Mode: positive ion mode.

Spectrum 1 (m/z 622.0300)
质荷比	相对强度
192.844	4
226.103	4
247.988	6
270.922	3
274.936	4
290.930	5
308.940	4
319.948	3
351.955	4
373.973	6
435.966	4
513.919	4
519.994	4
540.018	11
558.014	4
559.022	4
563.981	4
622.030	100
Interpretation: Mass differences fit CH2O2 + H2O to 558.014. RT 6.1 min.

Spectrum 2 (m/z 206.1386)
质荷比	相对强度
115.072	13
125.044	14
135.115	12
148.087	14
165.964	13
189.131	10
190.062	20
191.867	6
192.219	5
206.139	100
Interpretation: The ion is C9H20NO4+. This scan alone may not settle the call. RT 6.1 min.

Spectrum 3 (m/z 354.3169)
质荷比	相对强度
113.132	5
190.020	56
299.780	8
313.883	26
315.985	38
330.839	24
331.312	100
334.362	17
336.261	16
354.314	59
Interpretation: The ion is C23H41NNa+. This ion alone may not settle the call. Much of the strong signal is not assigned to this ion. RT 6.0 min.

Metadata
Mass spectrometer: maXis
Run details: run type: blank
Title: skin swabs
Repository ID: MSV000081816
